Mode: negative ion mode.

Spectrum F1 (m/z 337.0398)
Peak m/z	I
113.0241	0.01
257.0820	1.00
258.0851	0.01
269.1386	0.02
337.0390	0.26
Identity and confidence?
Neutral losses: SO3 to 257.0820. Ion C15H13O7S-, likely [M-H]- of C15H14O7S; structure open. (p = 0.89). CE 15.

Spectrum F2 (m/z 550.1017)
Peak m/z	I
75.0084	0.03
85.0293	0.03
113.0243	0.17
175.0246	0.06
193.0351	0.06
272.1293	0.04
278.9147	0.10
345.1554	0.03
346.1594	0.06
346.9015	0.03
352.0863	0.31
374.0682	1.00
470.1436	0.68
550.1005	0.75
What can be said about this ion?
Neutral losses: SO3 to 470.1436, C6H8O6 to 374.0682. Fragments with one fitting formula: 113.0243 C5H5O3-. Often a marker: 113.0243 (hexuronic acid or hexose fragment); isomers are possible. Formula candidates: C16H28N3O14S2- (98% of fragment height). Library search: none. CE 25.

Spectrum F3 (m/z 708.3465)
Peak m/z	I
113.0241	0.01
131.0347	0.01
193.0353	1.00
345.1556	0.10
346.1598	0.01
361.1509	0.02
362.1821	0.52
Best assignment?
Formula candidates: C32H54NO16- (100% of fragment height). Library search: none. CE 20.

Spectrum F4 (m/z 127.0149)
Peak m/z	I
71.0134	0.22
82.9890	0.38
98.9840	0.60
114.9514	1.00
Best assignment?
Best ion formula, uncertain: C4H3N2O3-. CE 40.

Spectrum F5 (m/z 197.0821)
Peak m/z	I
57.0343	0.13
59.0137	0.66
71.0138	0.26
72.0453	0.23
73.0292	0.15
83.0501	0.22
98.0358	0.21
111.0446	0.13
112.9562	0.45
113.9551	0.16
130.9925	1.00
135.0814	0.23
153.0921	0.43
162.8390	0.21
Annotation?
Neutral losses: CO2 to 153.0921. Composition C10H13O4-; not identified further. Much of the strong signal is not assigned to this ion. CE 40.

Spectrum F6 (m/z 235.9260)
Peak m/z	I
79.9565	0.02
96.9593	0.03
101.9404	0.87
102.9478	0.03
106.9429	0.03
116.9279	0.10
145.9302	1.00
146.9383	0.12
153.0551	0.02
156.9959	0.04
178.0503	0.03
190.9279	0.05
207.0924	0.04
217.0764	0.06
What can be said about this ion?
Likely inorganic or metal-containing ion. (p = 0.80). CE 20.

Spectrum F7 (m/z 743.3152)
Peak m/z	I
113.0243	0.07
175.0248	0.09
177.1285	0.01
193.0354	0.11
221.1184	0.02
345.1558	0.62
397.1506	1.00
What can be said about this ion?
Fragments with one fitting formula: 113.0243 C5H5O3-. Formula candidates: C35H51O17- (100% of fragment height). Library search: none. CE 15.

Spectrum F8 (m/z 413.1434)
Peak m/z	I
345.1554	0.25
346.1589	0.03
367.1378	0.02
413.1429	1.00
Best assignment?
Best ion formula, uncertain: C17H26NaO10-. Another ion of the same compound would help confirm this. (p = 0.82). CE 10.

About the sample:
Species named by the depositors: Homo sapiens
Dataset: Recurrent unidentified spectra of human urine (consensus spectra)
